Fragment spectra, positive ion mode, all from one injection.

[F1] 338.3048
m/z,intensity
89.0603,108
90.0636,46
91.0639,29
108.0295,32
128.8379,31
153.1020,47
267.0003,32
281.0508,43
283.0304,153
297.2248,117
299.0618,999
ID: Likely siloxane background ion. Confidence 0.95. tR 654 s.

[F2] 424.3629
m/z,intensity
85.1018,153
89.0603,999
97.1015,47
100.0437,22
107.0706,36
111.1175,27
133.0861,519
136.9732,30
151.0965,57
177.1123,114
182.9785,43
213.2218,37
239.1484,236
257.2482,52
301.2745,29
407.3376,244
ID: Likely Laureth-5, CCCCCCCCCCCCOCCOCCOCCOCCOCCO or a close isomer (C22H46O6, [M+NH4]+). Confidence 0.82. tR 655 s.
Assigned peaks: 85.1018 C6H13+ | 97.1015 C7H13+ | 151.0965 C6H15O4+ | 239.1484 C10H23O6+ | 407.3376 C22H47O6+ (NH3 lost)
Ranked candidates for C22H46O6 [M+NH4]+: Laureth-5, CCCCCCCCCCCCOCCOCCOCCOCCOCCO 0.82 | something else 0.18

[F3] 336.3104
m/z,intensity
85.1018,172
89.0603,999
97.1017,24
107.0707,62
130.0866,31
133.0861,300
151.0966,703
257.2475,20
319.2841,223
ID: Likely Triethylene Glycol Monododecyl Ether, CCCCCCCCCCCCOCCOCCOCCO or a close isomer (C18H38O4, [M+NH4]+). Confidence 0.72. tR 655 s.
Assigned peaks: 85.1018 C6H13+ | 107.0707 C4H11O3+ | 151.0966 C6H15O4+ | 319.2841 C18H39O4+ (NH3 lost)
Ranked candidates for C18H38O4 [M+NH4]+: Triethylene Glycol Monododecyl Ether, CCCCCCCCCCCCOCCOCCOCCO 0.72 | 2-[2-[2-(10-methylundecoxy)ethoxy]ethoxy]ethanol, CC(C)CCCCCCCCCOCCOCCOCCO 0.06 | 2-[2-[2-(3-methylundecoxy)ethoxy]ethoxy]ethanol, CCCCCCCCC(C)CCOCCOCCOCCO 0.05 | 2-[2-[2-(9-methylundecoxy)ethoxy]ethoxy]ethanol, CCC(C)CCCCCCCCOCCOCCOCCO 0.04 | 2-[2-[2-(5-methylundecoxy)ethoxy]ethoxy]ethanol, CCCCCCC(C)CCCCOCCOCCOCCO 0.03 | something else 0.10

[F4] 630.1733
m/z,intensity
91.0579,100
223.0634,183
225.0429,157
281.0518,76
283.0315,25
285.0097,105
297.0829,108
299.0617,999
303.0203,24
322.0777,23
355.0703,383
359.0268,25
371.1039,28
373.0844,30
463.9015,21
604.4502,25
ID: Likely siloxane background ion. Confidence 0.95. tR 658 s.

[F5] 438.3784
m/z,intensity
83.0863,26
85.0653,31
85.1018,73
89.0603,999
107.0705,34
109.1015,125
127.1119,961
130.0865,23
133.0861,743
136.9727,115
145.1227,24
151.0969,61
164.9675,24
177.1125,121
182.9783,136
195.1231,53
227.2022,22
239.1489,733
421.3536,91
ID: C23H52NO6+; most likely C23H48O6 as [M+NH4]+. No structure assigned. Class: Organooxygen compounds. Confidence 0.84. tR 662 s.
Assigned peaks: 85.1018 C6H13+ | 109.1015 C8H13+ | 127.1119 C8H15O+ | 151.0969 C6H15O4+ | 195.1231 C8H19O5+ | 239.1489 C10H23O6+ | 421.3536 C23H49O6+ (NH3 lost)
Ranked candidates for C23H48O6 [M+NH4]+: 2-[2-[2-[2-(2-tridecoxyethoxy)ethoxy]ethoxy]ethoxy]ethanol, CCCCCCCCCCCCCOCCOCCOCCOCCOCCO 0.13 | CCCCCCCCCCCC(C)OCCOCCOCCOCCOCCO (in silico) 0.08 | CCCCCCCC(CCCCC)OCCOCCOCCOCCOCCO 0.03 | something else 0.76

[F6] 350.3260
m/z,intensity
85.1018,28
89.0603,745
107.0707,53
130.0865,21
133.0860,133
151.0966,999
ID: Tentatively 2-[2-(2-tridecoxyethoxy)ethoxy]ethanol, CCCCCCCCCCCCCOCCOCCOCCO or a related isomer (C19H40O4, [M+NH4]+). Confidence 0.50. tR 663 s.
Assigned peaks: 107.0707 C4H11O3+ | 151.0966 C6H15O4+
Ranked candidates for C19H40O4 [M+NH4]+: 2-[2-(2-tridecoxyethoxy)ethoxy]ethanol, CCCCCCCCCCCCCOCCOCCOCCO 0.50 | 2-[2-(2-tridecan-2-yloxyethoxy)ethoxy]ethanol, CCCCCCCCCCCC(C)OCCOCCOCCO 0.09 | something else 0.41

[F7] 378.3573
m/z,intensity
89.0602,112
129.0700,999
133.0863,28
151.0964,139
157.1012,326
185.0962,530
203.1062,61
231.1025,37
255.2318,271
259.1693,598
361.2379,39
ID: Ion formula probably C21H48NO4+. A better scan would help confirm this. tR 664 s.

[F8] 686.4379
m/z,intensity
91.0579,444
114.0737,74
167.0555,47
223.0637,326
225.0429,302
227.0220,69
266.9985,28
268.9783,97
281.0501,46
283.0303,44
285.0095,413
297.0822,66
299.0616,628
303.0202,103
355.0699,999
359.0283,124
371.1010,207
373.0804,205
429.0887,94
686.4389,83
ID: Likely siloxane background ion. Confidence 0.95. tR 664 s.

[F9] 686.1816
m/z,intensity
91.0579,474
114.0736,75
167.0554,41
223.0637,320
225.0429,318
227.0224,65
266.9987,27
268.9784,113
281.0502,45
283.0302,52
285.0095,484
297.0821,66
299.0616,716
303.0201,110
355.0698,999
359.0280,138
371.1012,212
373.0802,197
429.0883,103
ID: Likely siloxane background ion. Confidence 0.95. tR 665 s.

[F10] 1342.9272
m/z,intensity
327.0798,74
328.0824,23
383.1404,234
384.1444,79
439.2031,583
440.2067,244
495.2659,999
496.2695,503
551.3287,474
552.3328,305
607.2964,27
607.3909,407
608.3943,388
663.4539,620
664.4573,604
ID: Ion formula probably C84H130NO8P2+. Another ion of the same compound would help confirm this. Some main peaks are unassigned, so the spectrum may be mixed. tR 666 s.

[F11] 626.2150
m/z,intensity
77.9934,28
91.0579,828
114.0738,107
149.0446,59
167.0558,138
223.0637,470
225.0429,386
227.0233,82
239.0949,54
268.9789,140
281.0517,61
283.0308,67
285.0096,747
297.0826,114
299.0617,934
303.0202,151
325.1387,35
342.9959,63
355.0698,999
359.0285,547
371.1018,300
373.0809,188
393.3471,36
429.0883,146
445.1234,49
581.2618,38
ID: Likely siloxane background ion. Confidence 0.95. tR 667 s.

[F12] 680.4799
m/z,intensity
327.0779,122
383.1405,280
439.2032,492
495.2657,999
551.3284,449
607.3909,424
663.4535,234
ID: Likely Tris(2,4-di-tert-butylphenyl)phosphate, CC(C)(C)c1ccc(OP(=O)(Oc2ccc(C(C)(C)C)cc2C(C)(C)C)Oc2ccc(C(C)(C)C)cc2C(C)(C)C)c(C(C)(C)C)c1 (C42H63O4P, [M+NH4]+). Class: Organic phosphoric acids and derivatives. Confidence 0.84. tR 670 s.
Assigned peaks: 327.0779 C18H16O4P+ | 383.1405 C22H24O4P+ | 439.2032 C26H32O4P+ | 495.2657 C30H40O4P+ | 551.3284 C34H48O4P+ | 607.3909 C38H56O4P+ (C4H11N lost) | 663.4535 C42H64O4P+ (NH3 lost)
Ranked candidates for C42H63O4P [M+NH4]+: Tris(2,4-di-tert-butylphenyl)phosphate, CC(C)(C)c1ccc(OP(=O)(Oc2ccc(C(C)(C)C)cc2C(C)(C)C)Oc2ccc(C(C)(C)C)cc2C(C)(C)C)c(C(C)(C)C)c1 0.84 | something else 0.16

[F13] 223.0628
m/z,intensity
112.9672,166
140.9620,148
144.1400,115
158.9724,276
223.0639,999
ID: Probably not a sample metabolite as such: iron adduct ion, FeC8H18NONa+. A better scan would help confirm this. Confidence 0.69. tR 671 s.

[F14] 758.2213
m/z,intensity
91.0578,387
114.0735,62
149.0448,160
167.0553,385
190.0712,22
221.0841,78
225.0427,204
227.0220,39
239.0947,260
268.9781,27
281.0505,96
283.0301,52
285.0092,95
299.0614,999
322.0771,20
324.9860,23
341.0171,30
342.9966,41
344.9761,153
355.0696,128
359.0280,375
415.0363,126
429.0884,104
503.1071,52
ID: Likely siloxane background ion. Confidence 0.95. tR 672 s.

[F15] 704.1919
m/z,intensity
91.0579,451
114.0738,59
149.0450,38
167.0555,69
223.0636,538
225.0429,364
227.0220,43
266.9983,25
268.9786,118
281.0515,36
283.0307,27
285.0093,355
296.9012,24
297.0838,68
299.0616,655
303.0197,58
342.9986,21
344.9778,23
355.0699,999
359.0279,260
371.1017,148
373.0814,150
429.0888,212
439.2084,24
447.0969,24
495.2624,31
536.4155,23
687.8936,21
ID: Likely siloxane background ion. Confidence 0.95. tR 676 s.

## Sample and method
Source given for the study: environmental samples
Mass spectrometer: Q Exactive
Setting: surface seawater, pier
Material: seawater dissolved organic matter
Method: acidic mobile phase
Data set: 2D-DOM I
Tags: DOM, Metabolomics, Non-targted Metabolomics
